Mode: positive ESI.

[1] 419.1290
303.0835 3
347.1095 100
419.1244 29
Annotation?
C19H24NaO9+; most likely C19H24O9 as [M+Na]+. No structure assigned. This ion alone may not settle the call. (p = 0.83). Observed at 12.2 min.
Peaks:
  347.1095: C16H20NaO7+ (loss of C3H4O2)

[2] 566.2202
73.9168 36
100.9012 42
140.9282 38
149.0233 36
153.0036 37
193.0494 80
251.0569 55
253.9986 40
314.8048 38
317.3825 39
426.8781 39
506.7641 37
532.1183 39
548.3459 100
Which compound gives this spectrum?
Best ion formula, uncertain: C27H36NO12+. A better scan would help confirm this. Observed at 12.2 min.

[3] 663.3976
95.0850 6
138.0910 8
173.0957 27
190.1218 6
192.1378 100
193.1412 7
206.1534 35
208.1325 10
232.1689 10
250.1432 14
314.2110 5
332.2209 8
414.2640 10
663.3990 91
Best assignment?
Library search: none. Formula candidates: C39H55N2O7+ (93% of fragment height). If right, neutral C39H54N2O7, [M+H]+. If C39H55N2O7+: fragment formulas: 332.2209 C20H30NO3+, 314.2110 C20H28NO2+, 250.1432 C14H20NO3+, 232.1689 C15H22NO+, 208.1325 C12H18NO2+, 206.1534 C13H20NO+, 192.1378 C12H18NO+, 190.1218 C12H16NO+, 173.0957 C12H13O+, 138.0910 C8H12NO+, 95.0850 C7H11+. Observed at 12.3 min.

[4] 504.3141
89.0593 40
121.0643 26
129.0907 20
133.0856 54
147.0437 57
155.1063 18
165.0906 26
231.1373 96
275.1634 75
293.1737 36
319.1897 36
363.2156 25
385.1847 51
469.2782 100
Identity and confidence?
C25H46NO9+; most likely C25H42O9 as [M+NH4]+. No structure assigned. (p = 0.79). Observed at 12.3 min.
Peaks:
  89.0593: C4H9O2+
  121.0643: C8H9O+
  129.0907: C7H13O2+
  133.0856: C6H13O3+
  147.0437: C9H7O2+
  155.1063: C9H15O2+
  165.0906: C10H13O2+
  231.1373: C15H19O2+
  275.1634: C17H23O3+
  469.2782: C25H41O8+ (loss of H2O + NH3)

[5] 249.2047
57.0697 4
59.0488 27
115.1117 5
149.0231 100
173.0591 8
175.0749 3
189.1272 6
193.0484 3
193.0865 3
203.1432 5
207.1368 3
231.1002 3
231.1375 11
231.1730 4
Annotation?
C13H29O4+; most likely C13H28O4 as [M+H]+. No structure assigned. Observed at 12.3 min.

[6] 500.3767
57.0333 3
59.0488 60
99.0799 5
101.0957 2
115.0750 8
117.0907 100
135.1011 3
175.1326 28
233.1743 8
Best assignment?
[M+NH4]+ of C24H50O9, probably PPG (8), CC(O)COC(C)COC(C)COC(C)COC(C)COC(C)COC(C)COC(C)CO. Likely class: Organooxygen compounds. (p = 0.71). Observed at 12.4 min.
Chance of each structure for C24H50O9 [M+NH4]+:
  0.71 PPG (8), CC(O)COC(C)COC(C)COC(C)COC(C)COC(C)COC(C)COC(C)CO
  0.06 CC(O)COC(C)COC(C)COC(C)COCC(C)OCC(C)OCC(C)OCC(C)O
  0.23 not listed
Peaks:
  59.0488: C3H7O+
  99.0799: C6H11O+
  115.0750: C6H11O2+
  117.0907: C6H13O2+
  175.1326: C9H19O3+
  233.1743: C12H25O4+

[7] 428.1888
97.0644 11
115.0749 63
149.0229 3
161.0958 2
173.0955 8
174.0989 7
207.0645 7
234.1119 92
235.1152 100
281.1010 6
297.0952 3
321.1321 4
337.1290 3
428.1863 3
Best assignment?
Best ion formula, uncertain: C20H30NO9+. A better scan would help confirm this. (p = 0.69). Observed at 12.5 min.
Peaks:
  97.0644: C6H9O+
  115.0749: C6H11O2+
  173.0955: C12H13O+
  207.0645: C11H11O4+
  234.1119: C13H16NO3+
  281.1010: C14H17O6+
  428.1863: precursor

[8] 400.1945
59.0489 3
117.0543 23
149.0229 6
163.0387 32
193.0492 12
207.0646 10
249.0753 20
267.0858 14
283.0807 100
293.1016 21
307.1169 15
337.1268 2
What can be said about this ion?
C19H30NO8+; most likely C19H26O8 as [M+NH4]+. No structure assigned. (p = 0.71). Observed at 12.5 min.
Peaks:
  117.0543: C5H9O3+
  149.0229: C8H5O3+
  163.0387: C9H7O3+
  193.0492: C10H9O4+
  207.0646: C11H11O4+
  267.0858: C13H15O6+
  283.0807: C13H15O7+
  307.1169: C16H19O6+ (loss of C3H11NO2)

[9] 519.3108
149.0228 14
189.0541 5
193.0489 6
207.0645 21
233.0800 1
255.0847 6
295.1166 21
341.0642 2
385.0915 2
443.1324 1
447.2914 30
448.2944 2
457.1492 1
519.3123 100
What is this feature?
C24H48NaO10+; most likely C24H48O10 as [M+Na]+. No structure assigned. Likely class: Carboxylic acids and derivatives. A better scan would help confirm this. (p = 0.79). Observed at 12.6 min.
Chance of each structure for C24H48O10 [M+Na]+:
  0.16 CC(O)COC(C)COC(C)COC(C)COC(C)COC(C)COC(C)COCCC(=O)O
  0.03 CC(O)COC(C)COC(C)COC(C)COC(C)COC(C)COC(C)COC(C)C(=O)O (in silico)
  0.81 not listed
Peaks:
  149.0228: C8H5O3+
  189.0541: C11H9O3+
  193.0489: C10H9O4+
  207.0645: C11H11O4+
  233.0800: C13H13O4+
  255.0847: C12H15O6+
  447.2914: C21H44NaO8+ (loss of C3H4O2)
  519.3123: precursor

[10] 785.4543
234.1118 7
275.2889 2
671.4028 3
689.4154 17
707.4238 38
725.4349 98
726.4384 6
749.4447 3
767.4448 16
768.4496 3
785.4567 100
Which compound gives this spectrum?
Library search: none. No confident formula. Losses from the precursor: H2O to 767.4448, C2H4O2 to 725.4349. Observed at 12.7 min.

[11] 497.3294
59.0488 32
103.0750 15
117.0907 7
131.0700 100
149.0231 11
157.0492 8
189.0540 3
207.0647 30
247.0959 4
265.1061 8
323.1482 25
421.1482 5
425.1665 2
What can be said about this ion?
Best ion formula, uncertain: C24H49O10+. (p = 0.58). Observed at 12.8 min.
Peaks:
  59.0488: C3H7O+
  103.0750: C5H11O2+
  117.0907: C6H13O2+
  131.0700: C6H11O3+
  149.0231: C8H5O3+
  157.0492: C7H9O4+
  207.0647: C11H11O4+
  247.0959: C14H15O4+
  265.1061: C14H17O5+

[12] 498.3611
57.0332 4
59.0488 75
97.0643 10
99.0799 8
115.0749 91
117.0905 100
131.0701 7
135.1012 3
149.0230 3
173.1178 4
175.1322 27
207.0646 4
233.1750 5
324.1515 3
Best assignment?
C24H52NO9+; most likely C24H48O9 as [M+NH4]+. No structure assigned. Likely class: Organooxygen compounds. (p = 0.86). Observed at 12.9 min.
Peaks:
  57.0332: C3H5O+
  59.0488: C3H7O+
  97.0643: C6H9O+
  99.0799: C6H11O+
  115.0749: C6H11O2+
  117.0905: C6H13O2+
  131.0701: C6H11O3+
  175.1322: C9H19O3+
  207.0646: C11H11O4+

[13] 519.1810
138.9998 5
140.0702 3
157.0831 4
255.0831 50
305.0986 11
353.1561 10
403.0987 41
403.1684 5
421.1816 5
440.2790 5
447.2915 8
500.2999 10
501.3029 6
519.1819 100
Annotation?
C24H32NaO11+; most likely C24H32O11 as [M+Na]+. No structure assigned. Likely class: Carboxylic acids and derivatives. A better scan would help confirm this. (p = 0.87). Observed at 13.0 min.
Peaks:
  138.9998: C4H4NaO4+
  157.0831: C6H14NaO3+
  255.0831: C10H16NaO6+
  305.0986: C14H18NaO6+
  353.1561: C16H26NaO7+
  403.0987: C18H20NaO9+
  421.1816: C20H30NaO8+ (loss of C4H2O3)
  519.1819: precursor

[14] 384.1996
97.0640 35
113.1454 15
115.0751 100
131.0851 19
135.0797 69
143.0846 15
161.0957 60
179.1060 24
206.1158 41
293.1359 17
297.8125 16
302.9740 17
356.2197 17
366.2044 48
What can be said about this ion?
Best ion formula, uncertain: C19H30NO7+. (p = 0.79). Observed at 13.2 min.
Peaks:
  97.0640: C6H9O+
  115.0751: C6H11O2+
  131.0851: C10H11+
  135.0797: C9H11O+
  143.0846: C11H11+
  161.0957: C11H13O+
  179.1060: C11H15O2+

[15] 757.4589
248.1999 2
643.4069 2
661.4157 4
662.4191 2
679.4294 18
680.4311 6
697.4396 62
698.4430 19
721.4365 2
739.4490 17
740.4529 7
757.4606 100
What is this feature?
Best ion formula, uncertain: C42H65N2O10+. A better scan would help confirm this. (p = 0.86). Observed at 13.3 min.
Peaks:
  679.4294: C40H59N2O7+ (loss of C2H6O3)
  697.4396: C40H61N2O8+ (loss of C2H4O2)
  739.4490: C42H63N2O9+ (loss of H2O)
  757.4606: precursor

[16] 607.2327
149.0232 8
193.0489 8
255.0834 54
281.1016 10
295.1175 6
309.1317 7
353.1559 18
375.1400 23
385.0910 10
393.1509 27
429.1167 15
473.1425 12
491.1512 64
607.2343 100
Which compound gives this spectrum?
C28H40NaO13+; most likely C28H40O13 as [M+Na]+. No structure assigned. (p = 0.80). Observed at 13.3 min.
Peaks:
  149.0232: C8H5O3+
  193.0489: C10H9O4+
  255.0834: C10H16NaO6+
  281.1016: C14H17O6+
  295.1175: C15H19O6+
  309.1317: C16H21O6+
  353.1559: C16H26NaO7+
  375.1400: C18H24NaO7+
  393.1509: C18H26NaO8+
  491.1512: C22H28NaO11+
  607.2343: precursor

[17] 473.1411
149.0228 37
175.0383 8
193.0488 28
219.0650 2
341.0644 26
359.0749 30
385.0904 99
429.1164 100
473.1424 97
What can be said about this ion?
Tentatively O=C1OCCOCCOC(=O)c2cccc(c2)C(=O)OCCOCCOC(=O)c2cccc1c2 or a related isomer (C24H24O10, [M+H]+). Likely class: Carboxylic acids and derivatives. (p = 0.52). Observed at 13.3 min.
Chance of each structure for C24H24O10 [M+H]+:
  0.30 O=C1OCCOCCOC(=O)c2ccc(cc2)C(=O)OCCOCCOC(=O)c2ccc1cc2
  0.10 O=C1OCCOCCOC(=O)c2cccc(c2)C(=O)OCCOCCOC(=O)c2cccc1c2
  0.05 O=C1OCCOCCOC(=O)c2ccccc2C(=O)OCCOCCOC(=O)c2ccccc21
  0.55 not listed
Peaks:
  149.0228: C8H5O3+
  175.0383: C10H7O3+
  193.0488: C10H9O4+
  341.0644: C18H13O7+
  359.0749: C18H15O8+
  385.0904: C20H17O8+ (loss of C4H8O2)
  429.1164: C22H21O9+ (loss of C2H4O)
  473.1424: precursor

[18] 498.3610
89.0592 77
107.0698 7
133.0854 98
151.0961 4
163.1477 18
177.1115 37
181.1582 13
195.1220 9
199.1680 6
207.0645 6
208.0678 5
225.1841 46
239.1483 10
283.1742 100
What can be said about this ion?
C24H52NO9+; most likely C24H48O9 as [M+NH4]+. No structure assigned. (p = 0.85). Observed at 13.3 min.
Peaks:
  89.0592: C4H9O2+
  107.0698: C4H11O3+
  133.0854: C6H13O3+
  151.0961: C6H15O4+
  163.1477: C12H19+
  177.1115: C8H17O4+
  181.1582: C12H21O+
  195.1220: C8H19O5+
  199.1680: C12H23O2+
  207.0645: C11H11O4+
  225.1841: C14H25O2+
  239.1483: C10H23O6+
  283.1742: C12H27O7+

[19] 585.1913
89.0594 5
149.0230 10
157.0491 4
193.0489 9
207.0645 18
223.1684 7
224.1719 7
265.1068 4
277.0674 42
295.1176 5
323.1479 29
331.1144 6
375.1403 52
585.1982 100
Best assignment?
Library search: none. No confident formula. Small ions: 157.0491 C7H9O4+, 89.0594 C4H9O2+. Observed at 13.5 min.

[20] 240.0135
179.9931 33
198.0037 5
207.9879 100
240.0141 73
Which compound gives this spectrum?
[M+H]+ of C10H9NO2S2, probably methyl 2-(1,3-benzothiazol-2-ylsulfanyl)acetate, COC(=O)CSc1nc2ccccc2s1. Likely class: Benzothiazoles. (p = 0.80). Observed at 13.5 min.
Chance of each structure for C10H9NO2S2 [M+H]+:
  0.80 methyl 2-(1,3-benzothiazol-2-ylsulfanyl)acetate, COC(=O)CSc1nc2ccccc2s1
  0.20 not listed
Peaks:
  179.9931: C8H6NS2+ (loss of C2H4O2)
  198.0037: C8H8NOS2+ (loss of C2H2O)
  207.9879: C9H6NOS2+ (loss of CH4O)
  240.0141: precursor

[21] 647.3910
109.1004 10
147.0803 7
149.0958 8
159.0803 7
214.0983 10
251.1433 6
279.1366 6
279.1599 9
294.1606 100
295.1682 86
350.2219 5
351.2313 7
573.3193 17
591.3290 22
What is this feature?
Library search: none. Formula candidates: C40H55O7+ (84% of fragment height). If right, neutral C40H54O7, [M+H]+. If C40H55O7+: peaks explained: 591.3290 C36H47O7+, 573.3193 C36H45O6+, 351.2313 C24H31O2+, 295.1682 C20H23O2+, 279.1366 C19H19O2+, 159.0803 C11H11O+, 149.0958 C10H13O+, 147.0803 C10H11O+, 109.1004 C8H13+. Losses from the precursor: C4H8 to 591.3290. Observed at 13.5 min.

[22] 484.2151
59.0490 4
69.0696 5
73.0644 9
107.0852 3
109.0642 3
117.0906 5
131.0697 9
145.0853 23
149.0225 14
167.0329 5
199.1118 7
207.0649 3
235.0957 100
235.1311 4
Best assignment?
Best ion formula, uncertain: C23H34NO10+. (p = 0.61). Observed at 13.5 min.
Peaks:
  59.0490: C3H7O+
  69.0696: C5H9+
  73.0644: C4H9O+
  117.0906: C6H13O2+
  131.0697: C6H11O3+
  145.0853: C7H13O3+
  149.0225: C8H5O3+
  167.0329: C8H7O4+
  199.1118: C14H15O+
  235.0957: C13H15O4+

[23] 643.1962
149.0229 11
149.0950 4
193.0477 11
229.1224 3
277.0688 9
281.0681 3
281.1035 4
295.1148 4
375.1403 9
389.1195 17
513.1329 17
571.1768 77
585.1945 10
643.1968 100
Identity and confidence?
C30H36NaO14+; most likely C30H36O14 as [M+Na]+. No structure assigned. (p = 0.86). Observed at 13.6 min.
Peaks:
  149.0229: C8H5O3+
  149.0950: C10H13O+
  229.1224: C15H17O2+
  277.0688: C14H13O6+
  295.1148: C13H20NaO6+
  375.1403: C18H24NaO7+
  389.1195: C18H22NaO8+
  571.1768: C27H32NaO12+ (loss of C3H4O2)
  585.1945: C30H33O12+ (loss of H3NaO2)
  643.1968: precursor

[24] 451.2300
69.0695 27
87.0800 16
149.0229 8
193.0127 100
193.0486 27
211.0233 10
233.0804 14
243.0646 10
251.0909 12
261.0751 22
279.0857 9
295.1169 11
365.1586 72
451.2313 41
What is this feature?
Best ion formula, uncertain: C24H35O8+. (p = 0.58). Observed at 13.7 min.
Peaks:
  69.0695: C5H9+
  87.0800: C5H11O+
  149.0229: C8H5O3+
  193.0127: C9H5O5+
  193.0486: C10H9O4+
  211.0233: C9H7O6+
  233.0804: C13H13O4+
  243.0646: C14H11O4+
  251.0909: C13H15O5+
  261.0751: C14H13O5+
  279.0857: C14H15O6+
  295.1169: C15H19O6+
  365.1586: C19H25O7+ (loss of C5H10O)
  451.2313: precursor

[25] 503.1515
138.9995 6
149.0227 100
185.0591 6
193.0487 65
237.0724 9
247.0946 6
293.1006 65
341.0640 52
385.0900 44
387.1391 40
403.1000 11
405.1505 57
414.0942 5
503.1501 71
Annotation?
C25H27O11+; most likely C25H26O11 as [M+H]+. No structure assigned. (p = 0.83). Observed at 13.7 min.
Peaks:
  149.0227: C8H5O3+
  185.0591: C12H9O2+
  193.0487: C10H9O4+
  293.1006: C15H17O6+
  341.0640: C18H13O7+
  385.0900: C20H17O8+
  403.1000: C20H19O9+
  503.1501: precursor

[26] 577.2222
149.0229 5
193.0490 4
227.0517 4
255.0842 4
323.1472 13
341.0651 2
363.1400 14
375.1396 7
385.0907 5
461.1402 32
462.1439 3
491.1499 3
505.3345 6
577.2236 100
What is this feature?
C27H38NaO12+; most likely C27H38O12 as [M+Na]+. No structure assigned. (p = 0.89). Observed at 13.8 min.
Peaks:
  149.0229: C8H5O3+
  193.0490: C10H9O4+
  227.0517: C8H12NaO6+
  323.1472: C17H23O6+
  363.1400: C17H24NaO7+
  375.1396: C18H24NaO7+
  461.1402: C21H26NaO10+
  491.1499: C22H28NaO11+ (loss of C5H10O)
  577.2236: precursor

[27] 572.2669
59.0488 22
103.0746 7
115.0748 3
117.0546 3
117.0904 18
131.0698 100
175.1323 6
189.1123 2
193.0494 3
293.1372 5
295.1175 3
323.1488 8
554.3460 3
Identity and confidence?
C27H42NO12+; most likely C27H38O12 as [M+NH4]+. No structure assigned. (p = 0.73). Observed at 13.8 min.
Peaks:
  59.0488: C3H7O+
  103.0746: C5H11O2+
  117.0904: C6H13O2+
  131.0698: C6H11O3+
  175.1323: C9H19O3+
  293.1372: C16H21O5+
  323.1488: C17H23O6+

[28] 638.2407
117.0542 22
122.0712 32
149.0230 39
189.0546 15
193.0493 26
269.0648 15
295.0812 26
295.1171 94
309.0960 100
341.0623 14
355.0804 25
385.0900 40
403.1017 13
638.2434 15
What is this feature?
C30H40NO14+; most likely C30H36O14 as [M+NH4]+. No structure assigned. (p = 0.82). Observed at 13.8 min.
Peaks:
  117.0542: C5H9O3+
  149.0230: C8H5O3+
  189.0546: C11H9O3+
  193.0493: C10H9O4+
  269.0648: C12H13O7+
  295.0812: C14H15O7+
  295.1171: C15H19O6+
  309.0960: C15H17O7+
  355.0804: C19H15O7+
  385.0900: C20H17O8+
  403.1017: C20H19O9+
  638.2434: precursor

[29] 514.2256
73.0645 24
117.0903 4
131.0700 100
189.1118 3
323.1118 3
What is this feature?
Best ion formula, uncertain: C24H36NO11+. (p = 0.53). Observed at 13.9 min.
Peaks:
  73.0645: C4H9O+
  131.0700: C6H11O3+

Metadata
Source given for the study: environmental samples
Mass spectrometer: LTQ Orbitrap Elite
Material: bulk seawater dissolved organic matter
Extract: solid phase extraction, PPL 200 mg
Project: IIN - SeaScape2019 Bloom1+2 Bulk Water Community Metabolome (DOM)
Keywords: Exometabolome, DOM, non-targeted Metabolomics, Ocean Community Metabolome
